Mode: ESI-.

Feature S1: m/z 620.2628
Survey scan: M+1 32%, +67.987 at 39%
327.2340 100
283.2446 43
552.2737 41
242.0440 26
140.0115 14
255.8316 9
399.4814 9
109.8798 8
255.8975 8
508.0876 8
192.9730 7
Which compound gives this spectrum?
Tentative formulas, best first: C33H38N3O9-, score 0.10. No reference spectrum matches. It comes off at 1.5 min. Collision energy 25.

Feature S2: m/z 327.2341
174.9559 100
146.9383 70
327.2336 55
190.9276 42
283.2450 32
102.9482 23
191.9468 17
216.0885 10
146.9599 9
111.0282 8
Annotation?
The ion is C22H31O2-. Possibly formed in the source. Some main peaks are unassigned, so the spectrum may be mixed. It comes off at 1.5 min. Collision energy 25.

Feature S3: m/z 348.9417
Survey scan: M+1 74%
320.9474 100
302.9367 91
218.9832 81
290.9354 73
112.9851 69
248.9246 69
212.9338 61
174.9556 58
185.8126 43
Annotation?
Likely inorganic or metal-containing ion. It comes off at 1.5 min. Collision energy 25.

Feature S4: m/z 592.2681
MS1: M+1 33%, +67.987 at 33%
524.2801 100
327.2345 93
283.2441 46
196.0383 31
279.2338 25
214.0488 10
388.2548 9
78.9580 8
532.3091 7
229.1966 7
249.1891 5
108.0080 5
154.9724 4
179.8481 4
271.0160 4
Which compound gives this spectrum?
Tentative composition C28H44NNaO9P-. Another ion of the same compound would help confirm this. It comes off at 1.5 min. Collision energy 25.
Annotated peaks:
  108.0080 C3H3NNaO2-
  229.1966 C17H25-
  279.2338 C18H31O2-
  283.2441 C21H31-
  327.2345 C22H31O2-
  524.2801 C27H43NO7P- (CHNaO2 lost)

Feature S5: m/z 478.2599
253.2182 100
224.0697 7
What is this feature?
Tentative formulas, best first: C22H41NO8P-, score 0.75. If right, neutral C22H42NO8P, [M-H]-. Assuming C22H41NO8P-: main product ions: 253.2182 C16H29O2-, 224.0697 C7H15NO5P-. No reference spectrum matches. The spectrum may be mixed. It comes off at 1.5 min. Collision energy 25.

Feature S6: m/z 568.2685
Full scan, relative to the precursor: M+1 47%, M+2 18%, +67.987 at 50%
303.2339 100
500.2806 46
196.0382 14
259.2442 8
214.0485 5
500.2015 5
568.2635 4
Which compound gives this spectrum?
Tentative formulas, best first: C28H43NO9P-, score 0.28. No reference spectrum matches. It comes off at 1.5 min. Collision energy 25.

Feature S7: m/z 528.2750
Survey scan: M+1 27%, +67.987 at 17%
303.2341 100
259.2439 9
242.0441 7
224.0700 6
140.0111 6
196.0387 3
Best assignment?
C26H43NO8P-; most likely C26H44NO8P as [M-H]-. No structure assigned. It comes off at 1.6 min. Collision energy 25.
Ranked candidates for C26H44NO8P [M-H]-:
  CCCCCC=CCC=CCC=CCC=CCCCC(=O)OC(COC=O)COP(=O)(O)OCCN (in silico) 12%
  CCCCCC=CCC=CCC=CCC=CCCCC(=O)OCC(COP(=O)(O)OCCN)OC=O (in silico) 6%
  other 82%
Annotated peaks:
  224.0700 C7H15NO5P-
  242.0441 C6H13NO7P-
  259.2439 C19H31-
  303.2341 C20H31O2-

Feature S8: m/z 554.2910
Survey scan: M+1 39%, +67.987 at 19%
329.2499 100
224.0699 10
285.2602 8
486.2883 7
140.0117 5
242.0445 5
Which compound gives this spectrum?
Tentative composition C28H45NO8P-. It comes off at 1.6 min. Collision energy 25.
Annotated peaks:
  140.0117 C2H7NO4P-
  224.0699 C7H15NO5P-
  242.0445 C6H13NO7P-
  285.2602 C21H33-
  329.2499 C22H33O2-

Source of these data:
Source: Homo sapiens
MS platform: ABI Sciex 6600 TripleTOF
Sample: genotype: wild type; material: Cultured cells; strain: PLC/PRF/5 (PLC) hepatocellular carcinoma cell line; chromatography: HILIC; ACQUITY UPLC BEH Amide (100 x 2.1mm,1.7um)
Dataset: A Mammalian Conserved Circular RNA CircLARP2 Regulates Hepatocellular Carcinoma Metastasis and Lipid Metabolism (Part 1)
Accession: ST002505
